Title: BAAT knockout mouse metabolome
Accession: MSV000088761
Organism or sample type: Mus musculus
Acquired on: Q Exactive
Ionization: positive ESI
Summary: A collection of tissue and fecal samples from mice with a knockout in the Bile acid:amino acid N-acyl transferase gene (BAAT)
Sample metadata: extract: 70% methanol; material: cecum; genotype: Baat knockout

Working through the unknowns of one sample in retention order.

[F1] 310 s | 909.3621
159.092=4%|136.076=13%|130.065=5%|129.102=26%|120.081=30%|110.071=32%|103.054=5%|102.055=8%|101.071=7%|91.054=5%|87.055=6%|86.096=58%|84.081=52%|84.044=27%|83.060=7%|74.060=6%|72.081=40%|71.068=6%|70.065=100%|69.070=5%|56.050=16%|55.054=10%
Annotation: Fragments with one fitting formula: 136.076 C8H10NO+, 129.102 C6H13N2O+, 120.081 C8H10N+, 110.071 C5H8N3+, 102.055 C4H8NO2+, 101.071 C4H9N2O+, 87.055 C3H7N2O+, 86.096 C5H12N+, 84.081 C5H10N+, 84.044 C4H6NO+, 83.060 C4H7N2+, 74.060 C3H8NO+, 72.081 C4H10N+, 70.065 C4H8N+, 56.050 C3H6N+, 55.054 C4H7+.

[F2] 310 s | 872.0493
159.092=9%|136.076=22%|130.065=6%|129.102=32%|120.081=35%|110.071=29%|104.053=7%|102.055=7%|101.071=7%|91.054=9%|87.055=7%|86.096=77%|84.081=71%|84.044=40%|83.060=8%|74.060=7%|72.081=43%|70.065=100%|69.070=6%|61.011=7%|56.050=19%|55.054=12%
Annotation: Fragments with one fitting formula: 159.092 C10H11N2+, 136.076 C8H10NO+, 130.065 C9H8N+, 129.102 C6H13N2O+, 120.081 C8H10N+, 110.071 C5H8N3+, 102.055 C4H8NO2+, 101.071 C4H9N2O+, 91.054 C7H7+, 87.055 C3H7N2O+, 86.096 C5H12N+, 84.081 C5H10N+, 84.044 C4H6NO+, 83.060 C4H7N2+, 74.060 C3H8NO+, 72.081 C4H10N+, 70.065 C4H8N+, 69.070 C5H9+, 56.050 C3H6N+, 55.054 C4H7+.

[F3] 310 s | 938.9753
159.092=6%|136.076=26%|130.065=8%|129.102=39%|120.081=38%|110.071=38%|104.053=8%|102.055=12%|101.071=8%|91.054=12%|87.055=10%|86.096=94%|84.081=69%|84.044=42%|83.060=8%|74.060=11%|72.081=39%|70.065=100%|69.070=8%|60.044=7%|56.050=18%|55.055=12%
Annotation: Fragments with one fitting formula: 159.092 C10H11N2+, 136.076 C8H10NO+, 130.065 C9H8N+, 129.102 C6H13N2O+, 120.081 C8H10N+, 110.071 C5H8N3+, 102.055 C4H8NO2+, 101.071 C4H9N2O+, 91.054 C7H7+, 87.055 C3H7N2O+, 86.096 C5H12N+, 84.081 C5H10N+, 84.044 C4H6NO+, 83.060 C4H7N2+, 74.060 C3H8NO+, 72.081 C4H10N+, 70.065 C4H8N+, 69.070 C5H9+, 60.044 C2H6NO+, 56.050 C3H6N+, 55.055 C4H7+.

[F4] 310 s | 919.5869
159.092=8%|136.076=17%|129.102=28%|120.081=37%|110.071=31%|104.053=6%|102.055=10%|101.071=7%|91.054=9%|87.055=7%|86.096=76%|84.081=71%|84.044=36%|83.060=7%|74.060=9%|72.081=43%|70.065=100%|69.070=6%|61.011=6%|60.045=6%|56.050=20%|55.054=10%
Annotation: Fragments with one fitting formula: 159.092 C10H11N2+, 136.076 C8H10NO+, 129.102 C6H13N2O+, 120.081 C8H10N+, 110.071 C5H8N3+, 102.055 C4H8NO2+, 101.071 C4H9N2O+, 91.054 C7H7+, 87.055 C3H7N2O+, 86.096 C5H12N+, 84.081 C5H10N+, 84.044 C4H6NO+, 83.060 C4H7N2+, 74.060 C3H8NO+, 72.081 C4H10N+, 70.065 C4H8N+, 69.070 C5H9+, 60.045 C2H6NO+, 56.050 C3H6N+, 55.054 C4H7+.

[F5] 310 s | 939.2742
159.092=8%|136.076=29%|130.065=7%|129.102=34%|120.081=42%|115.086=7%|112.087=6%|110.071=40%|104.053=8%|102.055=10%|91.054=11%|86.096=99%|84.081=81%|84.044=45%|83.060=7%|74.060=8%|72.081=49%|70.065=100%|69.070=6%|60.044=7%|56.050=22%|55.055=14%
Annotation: Fragments with one fitting formula: 159.092 C10H11N2+, 136.076 C8H10NO+, 130.065 C9H8N+, 129.102 C6H13N2O+, 120.081 C8H10N+, 115.086 C5H11N2O+, 112.087 C5H10N3+, 110.071 C5H8N3+, 102.055 C4H8NO2+, 91.054 C7H7+, 86.096 C5H12N+, 84.081 C5H10N+, 84.044 C4H6NO+, 83.060 C4H7N2+, 74.060 C3H8NO+, 72.081 C4H10N+, 70.065 C4H8N+, 69.070 C5H9+, 60.044 C2H6NO+, 56.050 C3H6N+, 55.055 C4H7+.

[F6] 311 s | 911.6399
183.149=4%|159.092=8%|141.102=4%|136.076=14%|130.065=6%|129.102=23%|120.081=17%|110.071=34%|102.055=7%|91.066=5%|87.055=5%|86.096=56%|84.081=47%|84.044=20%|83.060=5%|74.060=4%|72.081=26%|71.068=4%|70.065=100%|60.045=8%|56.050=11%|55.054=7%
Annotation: Fragments with one fitting formula: 159.092 C10H11N2+, 136.076 C8H10NO+, 130.065 C9H8N+, 129.102 C6H13N2O+, 120.081 C8H10N+, 110.071 C5H8N3+, 102.055 C4H8NO2+, 86.096 C5H12N+, 84.081 C5H10N+, 84.044 C4H6NO+, 83.060 C4H7N2+, 72.081 C4H10N+, 70.065 C4H8N+, 60.045 C2H6NO+, 56.050 C3H6N+, 55.054 C4H7+.

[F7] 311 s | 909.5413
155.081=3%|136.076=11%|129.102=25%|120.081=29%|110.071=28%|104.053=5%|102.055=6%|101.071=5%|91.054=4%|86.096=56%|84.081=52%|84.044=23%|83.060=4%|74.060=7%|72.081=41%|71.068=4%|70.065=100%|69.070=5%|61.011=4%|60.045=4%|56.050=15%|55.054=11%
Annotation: Tentative composition C47H73N8O10+. Another ion of the same compound would help confirm this.
Peaks: 55.054 C4H7+; 56.050 C3H6N+; 60.045 C2H6NO+; 69.070 C5H9+; 70.065 C4H8N+; 72.081 C4H10N+; 74.060 C3H8NO+; 83.060 C4H7N2+; 84.044 C4H6NO+; 84.081 C5H10N+; 86.096 C5H12N+; 91.054 C7H7+; 101.071 C4H9N2O+; 102.055 C4H8NO2+; 110.071 C5H8N3+; 120.081 C8H10N+; 129.102 C6H13N2O+; 136.076 C8H10NO+

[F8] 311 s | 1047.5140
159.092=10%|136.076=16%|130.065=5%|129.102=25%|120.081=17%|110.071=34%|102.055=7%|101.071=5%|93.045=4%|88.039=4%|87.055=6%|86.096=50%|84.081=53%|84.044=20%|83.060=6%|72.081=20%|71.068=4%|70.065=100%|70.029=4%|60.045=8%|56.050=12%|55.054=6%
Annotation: Fragments with one fitting formula: 159.092 C10H11N2+, 136.076 C8H10NO+, 130.065 C9H8N+, 129.102 C6H13N2O+, 120.081 C8H10N+, 110.071 C5H8N3+, 102.055 C4H8NO2+, 87.055 C3H7N2O+, 86.096 C5H12N+, 84.081 C5H10N+, 84.044 C4H6NO+, 83.060 C4H7N2+, 72.081 C4H10N+, 70.065 C4H8N+, 60.045 C2H6NO+, 56.050 C3H6N+, 55.054 C4H7+.

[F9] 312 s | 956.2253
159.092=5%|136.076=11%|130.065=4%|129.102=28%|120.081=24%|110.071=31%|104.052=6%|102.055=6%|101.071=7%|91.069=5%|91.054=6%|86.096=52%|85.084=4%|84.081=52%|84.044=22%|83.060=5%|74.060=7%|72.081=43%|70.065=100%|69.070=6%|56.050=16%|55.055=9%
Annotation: Fragments with one fitting formula: 136.076 C8H10NO+, 129.102 C6H13N2O+, 120.081 C8H10N+, 110.071 C5H8N3+, 102.055 C4H8NO2+, 101.071 C4H9N2O+, 91.054 C7H7+, 86.096 C5H12N+, 84.081 C5H10N+, 84.044 C4H6NO+, 74.060 C3H8NO+, 72.081 C4H10N+, 70.065 C4H8N+, 69.070 C5H9+, 56.050 C3H6N+, 55.055 C4H7+.

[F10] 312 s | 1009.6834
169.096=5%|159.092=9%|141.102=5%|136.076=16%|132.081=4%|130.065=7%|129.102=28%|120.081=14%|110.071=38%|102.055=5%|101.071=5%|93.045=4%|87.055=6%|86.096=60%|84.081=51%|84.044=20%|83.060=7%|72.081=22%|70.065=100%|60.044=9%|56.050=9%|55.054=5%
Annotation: Fragments with one fitting formula: 159.092 C10H11N2+, 141.102 C7H13N2O+, 136.076 C8H10NO+, 130.065 C9H8N+, 129.102 C6H13N2O+, 120.081 C8H10N+, 110.071 C5H8N3+, 102.055 C4H8NO2+, 87.055 C3H7N2O+, 86.096 C5H12N+, 84.081 C5H10N+, 84.044 C4H6NO+, 83.060 C4H7N2+, 72.081 C4H10N+, 70.065 C4H8N+, 60.044 C2H6NO+, 56.050 C3H6N+.

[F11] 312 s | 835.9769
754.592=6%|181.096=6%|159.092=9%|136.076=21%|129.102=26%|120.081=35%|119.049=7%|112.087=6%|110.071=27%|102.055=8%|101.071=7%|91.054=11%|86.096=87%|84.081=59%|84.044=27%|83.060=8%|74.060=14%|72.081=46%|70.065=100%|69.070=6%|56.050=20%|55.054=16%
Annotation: Fragments with one fitting formula: 159.092 C10H11N2+, 136.076 C8H10NO+, 129.102 C6H13N2O+, 120.081 C8H10N+, 112.087 C5H10N3+, 110.071 C5H8N3+, 102.055 C4H8NO2+, 101.071 C4H9N2O+, 91.054 C7H7+, 86.096 C5H12N+, 84.081 C5H10N+, 84.044 C4H6NO+, 83.060 C4H7N2+, 74.060 C3H8NO+, 72.081 C4H10N+, 70.065 C4H8N+, 69.070 C5H9+, 56.050 C3H6N+, 55.054 C4H7+.

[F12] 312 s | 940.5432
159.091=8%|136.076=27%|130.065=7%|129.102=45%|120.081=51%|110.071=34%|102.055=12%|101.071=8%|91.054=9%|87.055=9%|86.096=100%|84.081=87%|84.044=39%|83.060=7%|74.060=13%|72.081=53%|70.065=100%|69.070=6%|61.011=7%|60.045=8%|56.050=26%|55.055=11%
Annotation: Fragments with one fitting formula: 159.091 C10H11N2+, 136.076 C8H10NO+, 130.065 C9H8N+, 129.102 C6H13N2O+, 120.081 C8H10N+, 110.071 C5H8N3+, 102.055 C4H8NO2+, 101.071 C4H9N2O+, 91.054 C7H7+, 87.055 C3H7N2O+, 86.096 C5H12N+, 84.081 C5H10N+, 84.044 C4H6NO+, 83.060 C4H7N2+, 74.060 C3H8NO+, 72.081 C4H10N+, 70.065 C4H8N+, 69.070 C5H9+, 60.045 C2H6NO+, 56.050 C3H6N+, 55.055 C4H7+.

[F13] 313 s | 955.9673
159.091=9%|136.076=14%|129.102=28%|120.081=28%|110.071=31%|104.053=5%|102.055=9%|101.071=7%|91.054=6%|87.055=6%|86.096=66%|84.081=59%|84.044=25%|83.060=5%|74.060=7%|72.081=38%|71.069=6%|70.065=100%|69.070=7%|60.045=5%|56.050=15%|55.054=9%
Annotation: Fragments with one fitting formula: 159.091 C10H11N2+, 136.076 C8H10NO+, 129.102 C6H13N2O+, 120.081 C8H10N+, 110.071 C5H8N3+, 102.055 C4H8NO2+, 101.071 C4H9N2O+, 91.054 C7H7+, 87.055 C3H7N2O+, 86.096 C5H12N+, 84.081 C5H10N+, 84.044 C4H6NO+, 83.060 C4H7N2+, 74.060 C3H8NO+, 72.081 C4H10N+, 70.065 C4H8N+, 69.070 C5H9+, 60.045 C2H6NO+, 56.050 C3H6N+, 55.054 C4H7+.

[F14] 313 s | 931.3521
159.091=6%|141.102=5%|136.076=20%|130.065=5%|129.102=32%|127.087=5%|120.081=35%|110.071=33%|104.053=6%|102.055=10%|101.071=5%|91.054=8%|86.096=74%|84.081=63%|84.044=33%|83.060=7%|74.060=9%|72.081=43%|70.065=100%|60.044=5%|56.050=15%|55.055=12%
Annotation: Fragments with one fitting formula: 159.091 C10H11N2+, 141.102 C7H13N2O+, 136.076 C8H10NO+, 129.102 C6H13N2O+, 120.081 C8H10N+, 110.071 C5H8N3+, 102.055 C4H8NO2+, 101.071 C4H9N2O+, 91.054 C7H7+, 86.096 C5H12N+, 84.081 C5H10N+, 84.044 C4H6NO+, 83.060 C4H7N2+, 74.060 C3H8NO+, 72.081 C4H10N+, 70.065 C4H8N+, 60.044 C2H6NO+, 56.050 C3H6N+, 55.055 C4H7+.

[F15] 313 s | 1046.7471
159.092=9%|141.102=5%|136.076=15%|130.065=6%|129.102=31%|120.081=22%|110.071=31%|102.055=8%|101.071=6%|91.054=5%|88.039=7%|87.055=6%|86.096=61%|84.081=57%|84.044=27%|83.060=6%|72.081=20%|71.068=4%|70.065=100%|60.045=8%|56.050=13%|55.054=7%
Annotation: Fragments with one fitting formula: 159.092 C10H11N2+, 136.076 C8H10NO+, 130.065 C9H8N+, 129.102 C6H13N2O+, 120.081 C8H10N+, 110.071 C5H8N3+, 102.055 C4H8NO2+, 101.071 C4H9N2O+, 88.039 C3H6NO2+, 87.055 C3H7N2O+, 86.096 C5H12N+, 84.081 C5H10N+, 84.044 C4H6NO+, 83.060 C4H7N2+, 72.081 C4H10N+, 70.065 C4H8N+, 60.045 C2H6NO+, 56.050 C3H6N+, 55.054 C4H7+.
